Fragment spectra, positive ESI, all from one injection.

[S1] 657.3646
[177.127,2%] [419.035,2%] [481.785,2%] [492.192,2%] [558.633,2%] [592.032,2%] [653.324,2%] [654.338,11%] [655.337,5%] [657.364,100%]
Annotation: The ion is C28H58NaO15+. Another ion of the same compound would help confirm this. RT = 2.2 min

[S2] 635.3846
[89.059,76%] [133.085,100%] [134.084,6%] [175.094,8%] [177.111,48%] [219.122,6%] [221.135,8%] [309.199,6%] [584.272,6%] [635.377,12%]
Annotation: Likely HO-PEG14-OH, OCCOCCOCCOCCOCCOCCOCCOCCOCCOCCOCCOCCOCCOCCO (C28H58O15, [M+H]+). This scan alone may not settle the call. RT = 2.2 min.
Possible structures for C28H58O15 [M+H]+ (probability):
  HO-PEG14-OH, OCCOCCOCCOCCOCCOCCOCCOCCOCCOCCOCCOCCOCCOCCO, p=0.77
  none of these, p=0.23
Annotated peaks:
  m/z 89.059 C4H9O2+ (*CCOCCO)
  m/z 133.085 C6H13O3+ (*CCOCCOCCO)
  m/z 219.122 C10H19O5+
  m/z 635.377 precursor

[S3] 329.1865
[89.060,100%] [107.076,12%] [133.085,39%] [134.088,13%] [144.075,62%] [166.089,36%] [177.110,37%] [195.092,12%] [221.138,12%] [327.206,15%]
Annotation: Small ions: 133.085 C6H13O3+, 89.060 C4H9O2+. Formula: undetermined. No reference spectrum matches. RT = 2.3 min

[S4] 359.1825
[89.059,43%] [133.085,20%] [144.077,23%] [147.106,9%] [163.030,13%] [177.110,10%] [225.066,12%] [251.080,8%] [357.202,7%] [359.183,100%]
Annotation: Small ions: 133.085 C6H13O3+, 89.059 C4H9O2+. Formula: undetermined. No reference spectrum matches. RT = 2.4 min

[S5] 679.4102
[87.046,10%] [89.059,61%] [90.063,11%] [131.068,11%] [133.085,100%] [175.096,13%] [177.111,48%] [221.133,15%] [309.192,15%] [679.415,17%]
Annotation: Tentatively HO-PEG15-OH, OCCOCCOCCOCCOCCOCCOCCOCCOCCOCCOCCOCCOCCOCCOCCO or a related isomer (C30H62O16, [M+H]+). This spectrum alone may not be enough to confirm it. RT = 2.4 min.
Possible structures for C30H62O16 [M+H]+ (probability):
  HO-PEG15-OH, OCCOCCOCCOCCOCCOCCOCCOCCOCCOCCOCCOCCOCCOCCOCCO, p=0.33
  none of these, p=0.67
Annotated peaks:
  m/z 89.059 C4H9O2+
  m/z 133.085 C6H13O3+
  m/z 175.096 C8H15O4+
  m/z 177.111 C8H17O4+
  m/z 679.415 precursor

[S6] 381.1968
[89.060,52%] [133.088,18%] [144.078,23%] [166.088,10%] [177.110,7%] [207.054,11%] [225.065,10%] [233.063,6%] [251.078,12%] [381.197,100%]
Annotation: Small ions: 89.060 C4H9O2+. Formula: undetermined. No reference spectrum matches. RT = 2.4 min

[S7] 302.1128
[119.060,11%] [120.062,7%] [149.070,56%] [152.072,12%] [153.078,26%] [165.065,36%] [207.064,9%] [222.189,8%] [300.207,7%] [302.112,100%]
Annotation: Best ion formula, uncertain: C15H16N3O4+. RT = 2.5 min.
Possible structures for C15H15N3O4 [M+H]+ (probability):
  Cc1ncc(CO)c(C=NNC(=O)c2ccc(O)cc2)c1O, p=0.15
  none of these, p=0.85
Annotated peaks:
  m/z 119.060 C7H7N2+
  m/z 149.070 C8H9N2O+
  m/z 153.078 C8H11NO2+•
  m/z 165.065 C8H9N2O2+
  m/z 207.064 C11H11O4+ loss of C4H5N3
  m/z 302.112 precursor

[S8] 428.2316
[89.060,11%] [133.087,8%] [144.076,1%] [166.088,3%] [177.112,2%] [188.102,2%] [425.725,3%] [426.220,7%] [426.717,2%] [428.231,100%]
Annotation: Small ions: 144.076 C5H10N3O2+, 89.060 C4H9O2+. Formula: undetermined. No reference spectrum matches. RT = 2.5 min

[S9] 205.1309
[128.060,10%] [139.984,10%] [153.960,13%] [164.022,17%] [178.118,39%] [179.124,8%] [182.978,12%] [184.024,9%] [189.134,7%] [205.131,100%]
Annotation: The ion is C10H18N2NaO+. Another ion of the same compound would help confirm this. RT = 2.5 min

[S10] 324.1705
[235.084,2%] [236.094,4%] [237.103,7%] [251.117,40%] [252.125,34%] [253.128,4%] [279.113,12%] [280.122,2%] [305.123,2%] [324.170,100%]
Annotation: Tentatively COc1ccc(-c2nc3ccc(C)cn3c2CC(=O)N(C)C)cc1 or a related isomer (C19H21N3O2, [M+H]+). Class: Azoles. RT = 2.6 min.
Possible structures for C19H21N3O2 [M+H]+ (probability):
  COc1ccc(-c2nc3ccc(C)cn3c2CC(=O)N(C)C)cc1, p=0.13
  Cc1ccc(-c2[nH]c3cc(=O)c(C)cn3c2CC(=O)N(C)C)cc1, p=0.06
  Cc1ccc(-c2nc3c(O)cc(C)cn3c2CC(=O)N(C)C)cc1, p=0.05
  none of these, p=0.76
Annotated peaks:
  m/z 251.117 C16H15N2O+ loss of C3H7NO
  m/z 252.125 C16H16N2O+•
  m/z 279.113 C17H15N2O2+ loss of C2H7N
  m/z 324.170 precursor

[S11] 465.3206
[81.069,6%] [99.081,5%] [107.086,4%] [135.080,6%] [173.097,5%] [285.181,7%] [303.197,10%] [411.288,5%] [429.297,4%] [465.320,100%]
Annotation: The ion is C27H45O6+. This scan alone may not settle the call. RT = 2.6 min.
Possible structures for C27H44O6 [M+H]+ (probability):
  CC(C)(O)CCCC(C)(O)C1CCC2(O)C3=CC(=O)C4CC(O)C(O)CC4(C)C3CCC12C, p=0.12
  CC(CO)CCCC(C)(O)C1CCC2(O)C3=CC(=O)C4CC(O)C(O)CC4(C)C3CCC12C, p=0.08
  CC(C)(O)CCC(O)C(CO)C1CCC2(O)C3=CC(=O)C4CC(O)CCC4(C)C3CCC12C, p=0.08
  CC(C)(O)CCC(O)C(C)(O)C1CCC2C3=CC(=O)C4CC(O)C(O)CC4(C)C3CCC21C, p=0.08
  none of these, p=0.64
Annotated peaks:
  m/z 81.069 C6H9+
  m/z 99.081 C6H11O+
  m/z 107.086 C8H11+
  m/z 135.080 C9H11O+
  m/z 173.097 C12H13O+
  m/z 411.288 C27H39O3+ loss of 3 H2O
  m/z 429.297 C27H41O4+ loss of 2 H2O
  m/z 465.320 precursor

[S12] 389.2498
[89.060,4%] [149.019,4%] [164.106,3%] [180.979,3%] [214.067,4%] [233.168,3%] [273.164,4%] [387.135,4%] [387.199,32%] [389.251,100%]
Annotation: Small ions: 164.106 C10H14NO+, 89.060 C4H9O2+. Formula: undetermined. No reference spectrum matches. RT = 2.6 min

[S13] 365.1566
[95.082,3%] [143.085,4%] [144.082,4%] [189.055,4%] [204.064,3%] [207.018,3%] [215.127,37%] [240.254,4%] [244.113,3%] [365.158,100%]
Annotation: C18H22N4NaO3+; most likely C18H22N4O3 as [M+Na]+. No structure assigned. Another ion of the same compound would help confirm this. RT = 2.7 min.
Annotated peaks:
  m/z 143.085 C11H11+
  m/z 189.055 C11H9O3+
  m/z 215.127 C12H18NNaO+•
  m/z 365.158 precursor

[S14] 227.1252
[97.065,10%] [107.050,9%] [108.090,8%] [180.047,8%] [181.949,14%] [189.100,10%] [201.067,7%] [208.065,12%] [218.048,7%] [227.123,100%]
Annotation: Formula: undetermined. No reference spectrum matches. RT = 2.7 min

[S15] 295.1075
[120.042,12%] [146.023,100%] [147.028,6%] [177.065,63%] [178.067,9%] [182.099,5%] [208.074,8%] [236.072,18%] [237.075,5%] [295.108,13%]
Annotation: Likely cyclopenin, CN1C(=O)c2ccccc2N=C(O)C12OC2c1ccccc1 (C17H14N2O3, [M+H]+). This scan alone may not settle the call. RT = 2.8 min.
Possible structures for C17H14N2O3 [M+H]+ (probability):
  cyclopenin, CN1C(=O)c2ccccc2N=C(O)C12OC2c1ccccc1, p=0.76
  none of these, p=0.24
Annotated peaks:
  m/z 177.065 C9H9N2O2+
  m/z 208.074 C14H10NO+ loss of C3H5NO2
  m/z 295.108 precursor

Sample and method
Organism or sample type: Homo sapiens
Mass spectrometer: maXis
Study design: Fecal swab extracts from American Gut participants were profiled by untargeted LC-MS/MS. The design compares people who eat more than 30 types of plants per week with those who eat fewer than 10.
Sample: material: feces (swab extract); extract: 90% ethanol-water
Study: AMG Veg 500 09222016
